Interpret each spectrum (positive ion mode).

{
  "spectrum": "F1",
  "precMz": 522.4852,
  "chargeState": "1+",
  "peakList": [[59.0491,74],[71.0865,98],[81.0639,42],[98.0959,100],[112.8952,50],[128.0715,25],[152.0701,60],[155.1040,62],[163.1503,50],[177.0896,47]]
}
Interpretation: Formula candidates: C33H64NO3+, score 0.57. The first would be C33H63NO3 as [M+H]+. If C33H64NO3+: peaks explained: 152.0701 C8H10NO2+, 128.0715 C6H10NO2+, 98.0959 C6H12N+, 71.0865 C5H11+, 59.0491 C3H7O+. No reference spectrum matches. Eluted at 119.9 min.

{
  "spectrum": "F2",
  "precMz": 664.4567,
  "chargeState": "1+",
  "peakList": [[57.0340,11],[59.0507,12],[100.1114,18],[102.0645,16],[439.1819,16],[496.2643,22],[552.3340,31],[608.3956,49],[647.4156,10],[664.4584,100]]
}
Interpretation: Mass differences fit C4H8 to 608.3956. Fragments with one fitting formula: 100.1114 C6H14N+, 57.0340 C3H5O+. No formula scored well. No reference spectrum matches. Eluted at 114.5 min.

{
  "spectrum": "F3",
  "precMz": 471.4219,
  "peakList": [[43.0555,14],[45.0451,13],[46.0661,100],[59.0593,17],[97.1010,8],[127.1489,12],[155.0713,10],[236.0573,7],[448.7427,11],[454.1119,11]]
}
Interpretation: Fragments with one fitting formula: 155.0713 C8H11O3+, 127.1489 C9H19+, 97.1010 C7H13+, 59.0593 C2H7N2+, 46.0661 C2H8N+. No formula scored well. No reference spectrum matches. Eluted at 112.6 min.

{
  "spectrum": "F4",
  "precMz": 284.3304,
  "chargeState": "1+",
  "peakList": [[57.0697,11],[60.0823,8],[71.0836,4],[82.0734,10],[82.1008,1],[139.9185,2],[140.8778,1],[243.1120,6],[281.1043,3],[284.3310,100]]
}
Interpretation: The ion is C19H42N+. Eluted at 118.9 min.

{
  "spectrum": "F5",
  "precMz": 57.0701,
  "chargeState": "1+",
  "peakList": [[41.0391,100,"C3H5+ (CH4 lost)"],[41.0635,5],[41.0749,3]]
}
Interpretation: Tentative composition C4H9+. Possibly formed in the source. Eluted at 118.5 min.

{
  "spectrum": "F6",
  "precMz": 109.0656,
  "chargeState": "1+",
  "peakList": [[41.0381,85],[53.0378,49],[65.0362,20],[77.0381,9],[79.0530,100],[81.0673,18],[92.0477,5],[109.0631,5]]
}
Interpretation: Fragments with one fitting formula: 77.0381 C6H5+, 53.0378 C4H5+, 41.0381 C3H5+. No formula scored well. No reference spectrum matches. Eluted at 118.3 min.

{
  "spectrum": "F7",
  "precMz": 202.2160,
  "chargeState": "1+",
  "peakList": [[60.0416,49],[60.0714,4],[60.0926,2],[62.0177,5],[103.0532,23],[142.1593,100,"C9H20N+ (C3H8O lost)"],[153.1519,3],[174.0894,22],[202.2143,15,"precursor"]]
}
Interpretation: Likely formula C12H27NO ([M+H]+, ion C12H28NO+). Eluted at 112.3 min.

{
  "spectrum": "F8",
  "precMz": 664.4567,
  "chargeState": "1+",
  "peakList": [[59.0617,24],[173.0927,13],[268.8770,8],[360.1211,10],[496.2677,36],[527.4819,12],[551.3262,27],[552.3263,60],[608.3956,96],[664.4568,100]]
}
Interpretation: Mass differences fit C4H8 to 608.3956. Formula candidates: C34H67NO9P+, score 0.09. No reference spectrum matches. Eluted at 116.7 min.

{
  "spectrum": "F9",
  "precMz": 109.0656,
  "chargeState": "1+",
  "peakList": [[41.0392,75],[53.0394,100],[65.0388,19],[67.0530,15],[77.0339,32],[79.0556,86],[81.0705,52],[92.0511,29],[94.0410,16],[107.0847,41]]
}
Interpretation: Mass differences fit CO to 81.0705, CH2O to 79.0556. Fragments with one fitting formula: 81.0705 C6H9+, 65.0388 C5H5+, 53.0394 C4H5+, 41.0392 C3H5+. No formula scored well. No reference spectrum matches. Eluted at 114.5 min.

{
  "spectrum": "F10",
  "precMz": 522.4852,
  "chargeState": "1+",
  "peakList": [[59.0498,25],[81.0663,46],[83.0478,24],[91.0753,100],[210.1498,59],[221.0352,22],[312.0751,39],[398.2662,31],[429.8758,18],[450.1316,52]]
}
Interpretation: Fragments with one fitting formula: 91.0753 C4H11O2+, 59.0498 C3H7O+. No formula scored well. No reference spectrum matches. Eluted at 117.5 min.

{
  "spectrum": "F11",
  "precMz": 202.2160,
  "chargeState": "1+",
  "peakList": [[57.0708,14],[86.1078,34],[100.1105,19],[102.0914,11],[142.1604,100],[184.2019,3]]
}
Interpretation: Tentative composition C12H28NO+. The call may need more than this one scan. Eluted at 114.7 min.

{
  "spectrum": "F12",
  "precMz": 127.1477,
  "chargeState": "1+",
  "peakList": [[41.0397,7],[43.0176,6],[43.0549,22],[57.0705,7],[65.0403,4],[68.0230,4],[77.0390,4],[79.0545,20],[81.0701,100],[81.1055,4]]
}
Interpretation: Tentative composition C9H19+. The call may need more than this one scan. Some main peaks are unassigned, so the spectrum may be mixed. Eluted at 117.0 min.

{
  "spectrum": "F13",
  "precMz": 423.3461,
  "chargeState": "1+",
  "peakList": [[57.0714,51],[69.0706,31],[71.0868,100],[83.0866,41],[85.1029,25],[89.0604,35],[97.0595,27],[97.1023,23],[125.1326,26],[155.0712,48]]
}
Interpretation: Fragments with one fitting formula: 155.0712 C8H11O3+, 125.1326 C9H17+, 89.0604 C4H9O2+, 83.0866 C6H11+, 69.0706 C5H9+. Commonly read as 89.0604 (polyethylene glycol unit), though other structures fit. No formula scored well. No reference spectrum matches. Eluted at 115.8 min.

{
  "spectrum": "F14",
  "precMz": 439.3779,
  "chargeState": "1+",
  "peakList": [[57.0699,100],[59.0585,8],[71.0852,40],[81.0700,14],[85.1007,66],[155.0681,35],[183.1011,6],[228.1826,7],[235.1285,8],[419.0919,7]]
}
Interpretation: Formula candidates: C27H51O4+, score 0.74. The first would be C27H50O4 as [M+H]+. If C27H51O4+: fragments: 183.1011 C10H15O3+, 85.1007 C6H13+, 81.0700 C6H9+, 71.0852 C5H11+, 57.0699 C4H9+. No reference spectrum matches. Eluted at 119.9 min.

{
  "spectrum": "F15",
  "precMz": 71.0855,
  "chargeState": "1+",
  "peakList": [[41.0392,100,"C3H5+ (C2H6 lost)"],[41.0707,3],[42.0343,33]]
}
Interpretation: The ion is C5H11+. Eluted at 112.6 min.

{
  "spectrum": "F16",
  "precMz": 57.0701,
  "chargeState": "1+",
  "peakList": [[41.0391,100,"C3H5+ (CH4 lost)"],[41.0705,5]]
}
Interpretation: Tentative composition C4H9+. Possibly formed in the source. Eluted at 110.8 min.

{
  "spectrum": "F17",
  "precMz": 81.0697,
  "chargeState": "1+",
  "peakList": [[41.0393,100,"C3H5+ (C3H4 lost)"],[51.0238,2],[53.0396,48,"C4H5+ (C2H4 lost)"],[62.9636,5],[65.0401,5],[66.0473,4],[77.0398,18],[79.0553,51],[81.0706,20,"precursor"]]
}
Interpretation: Tentative composition C6H9+. Eluted at 118.2 min.

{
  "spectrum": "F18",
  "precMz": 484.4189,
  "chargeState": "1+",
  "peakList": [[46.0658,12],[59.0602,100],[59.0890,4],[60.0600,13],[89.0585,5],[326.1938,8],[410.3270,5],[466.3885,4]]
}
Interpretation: Fragments with one fitting formula: 59.0602 C2H7N2+, 46.0658 C2H8N+. No formula scored well. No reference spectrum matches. Eluted at 118.4 min.

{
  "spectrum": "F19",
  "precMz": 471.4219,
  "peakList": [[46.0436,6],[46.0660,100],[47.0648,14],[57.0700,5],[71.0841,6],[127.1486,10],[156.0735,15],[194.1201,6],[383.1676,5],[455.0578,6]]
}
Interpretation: Fragments with one fitting formula: 127.1486 C9H19+, 57.0700 C4H9+, 46.0660 C2H8N+. No formula scored well. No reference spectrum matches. Eluted at 110.9 min.

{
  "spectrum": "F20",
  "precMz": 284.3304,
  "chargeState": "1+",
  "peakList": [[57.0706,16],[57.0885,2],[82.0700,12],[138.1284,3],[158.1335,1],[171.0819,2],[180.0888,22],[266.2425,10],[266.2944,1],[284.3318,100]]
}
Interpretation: Fragments with one fitting formula: 57.0706 C4H9+. No formula scored well. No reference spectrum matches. Eluted at 116.0 min.

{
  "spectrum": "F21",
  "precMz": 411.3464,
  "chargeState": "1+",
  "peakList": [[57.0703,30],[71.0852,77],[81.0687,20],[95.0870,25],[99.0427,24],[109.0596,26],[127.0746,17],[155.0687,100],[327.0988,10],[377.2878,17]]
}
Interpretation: Fragments with one fitting formula: 71.0852 C5H11+, 57.0703 C4H9+. No formula scored well. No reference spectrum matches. Eluted at 112.9 min.

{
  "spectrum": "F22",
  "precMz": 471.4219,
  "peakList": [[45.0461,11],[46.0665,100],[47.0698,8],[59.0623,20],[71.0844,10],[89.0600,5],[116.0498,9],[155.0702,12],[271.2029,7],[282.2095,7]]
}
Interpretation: Fragments with one fitting formula: 116.0498 C8H6N+, 71.0844 C5H11+. No formula scored well. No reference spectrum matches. Eluted at 115.9 min.

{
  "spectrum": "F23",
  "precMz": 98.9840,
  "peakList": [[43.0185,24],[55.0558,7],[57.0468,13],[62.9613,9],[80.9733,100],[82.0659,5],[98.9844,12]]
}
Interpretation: Mass differences fit H2O to 80.9733. No formula scored well. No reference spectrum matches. Eluted at 114.0 min.

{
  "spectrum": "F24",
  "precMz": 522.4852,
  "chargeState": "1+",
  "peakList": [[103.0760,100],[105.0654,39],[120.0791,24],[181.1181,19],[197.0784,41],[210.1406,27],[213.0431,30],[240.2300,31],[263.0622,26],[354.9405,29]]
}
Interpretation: Fragments with one fitting formula: 105.0654 C3H9N2O2+, 103.0760 C5H11O2+. No formula scored well. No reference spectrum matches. Eluted at 113.6 min.

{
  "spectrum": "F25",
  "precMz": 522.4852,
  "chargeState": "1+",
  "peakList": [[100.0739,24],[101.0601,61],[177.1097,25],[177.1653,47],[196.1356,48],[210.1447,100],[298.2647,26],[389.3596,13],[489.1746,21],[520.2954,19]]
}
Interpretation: Fragments with one fitting formula: 101.0601 C5H9O2+. No formula scored well. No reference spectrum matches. Eluted at 112.2 min.

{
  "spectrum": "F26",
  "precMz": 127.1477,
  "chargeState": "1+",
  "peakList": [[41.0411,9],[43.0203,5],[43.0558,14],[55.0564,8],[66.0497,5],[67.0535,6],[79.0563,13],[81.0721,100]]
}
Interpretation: Tentative composition C9H19+. The call may need more than this one scan. Some main peaks are unassigned, so the spectrum may be mixed. Eluted at 117.9 min.

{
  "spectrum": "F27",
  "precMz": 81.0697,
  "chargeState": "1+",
  "peakList": [[41.0391,100,"C3H5+ (C3H4 lost)"],[51.0227,6,"C4H3+ (C2H6 lost)"],[53.0392,73,"C4H5+ (C2H4 lost)"],[55.0542,11,"C4H7+ (C2H2 lost)"],[62.9615,2],[66.0465,19],[77.0379,20],[79.0544,40],[81.0705,15,"precursor"]]
}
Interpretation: Tentative composition C6H9+. Eluted at 117.0 min.

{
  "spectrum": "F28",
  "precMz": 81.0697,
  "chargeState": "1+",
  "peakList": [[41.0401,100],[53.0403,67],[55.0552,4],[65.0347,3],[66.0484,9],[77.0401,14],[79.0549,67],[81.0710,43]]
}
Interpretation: The ion is C6H9+. Possibly formed in the source. Eluted at 111.9 min.

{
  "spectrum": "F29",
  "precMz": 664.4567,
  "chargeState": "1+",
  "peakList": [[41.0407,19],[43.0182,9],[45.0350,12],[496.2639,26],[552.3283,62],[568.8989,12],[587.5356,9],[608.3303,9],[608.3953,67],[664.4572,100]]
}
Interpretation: Mass differences fit C4H8 to 608.3953. Fragments with one fitting formula: 43.0182 C2H3O+. Formula candidates: C34H67NO9P+, score 0.09. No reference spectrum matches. Eluted at 114.9 min.

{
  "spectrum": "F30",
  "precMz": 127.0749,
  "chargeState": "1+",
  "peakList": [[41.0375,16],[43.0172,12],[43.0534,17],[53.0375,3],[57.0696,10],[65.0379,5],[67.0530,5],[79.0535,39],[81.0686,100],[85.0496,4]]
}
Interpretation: Likely formula C7H10O2 ([M+H]+, ion C7H11O2+). Eluted at 118.3 min.

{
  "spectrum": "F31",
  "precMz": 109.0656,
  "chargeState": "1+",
  "peakList": [[41.0398,28],[41.0534,4],[53.0392,77,"C4H5+ (C3H4O lost)"],[55.0184,19,"C3H3O+ (C4H6 lost)"],[55.0552,9,"C4H7+ (C3H2O lost)"],[65.0395,30,"C5H5+ (C2H4O lost)"],[77.0366,5],[79.0548,100,"C6H7+ (CH2O lost)"],[80.0506,12],[81.0693,24,"C6H9+ (CO lost)"]]
}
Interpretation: Likely formula C7H8O ([M+H]+, ion C7H9O+). Eluted at 111.2 min.

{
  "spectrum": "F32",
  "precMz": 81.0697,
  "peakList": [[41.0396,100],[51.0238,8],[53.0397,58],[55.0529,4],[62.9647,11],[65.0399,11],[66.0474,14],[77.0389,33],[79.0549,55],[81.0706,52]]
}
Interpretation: Tentative composition C6H9+. Eluted at 113.4 min.

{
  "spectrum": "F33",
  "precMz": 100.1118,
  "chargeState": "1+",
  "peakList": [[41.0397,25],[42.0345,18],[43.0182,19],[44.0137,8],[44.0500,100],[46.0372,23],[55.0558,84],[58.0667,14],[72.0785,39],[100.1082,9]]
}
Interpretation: The ion is C6H14N+. Another ion of the same compound would help confirm this. Some main peaks are unassigned, so the spectrum may be mixed. Eluted at 117.0 min.

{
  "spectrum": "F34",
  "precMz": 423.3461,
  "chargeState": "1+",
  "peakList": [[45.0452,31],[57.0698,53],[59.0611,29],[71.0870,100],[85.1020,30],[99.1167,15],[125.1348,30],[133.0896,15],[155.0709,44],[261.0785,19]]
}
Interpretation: Likely formula C26H46O4 ([M+H]+, ion C26H47O4+). Eluted at 116.8 min.

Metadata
Source: Homo sapiens
MS platform: 6545 Q-TOF LC/MS
Sample: gradient duration: 120 min; dose: 10 uL injection
Project: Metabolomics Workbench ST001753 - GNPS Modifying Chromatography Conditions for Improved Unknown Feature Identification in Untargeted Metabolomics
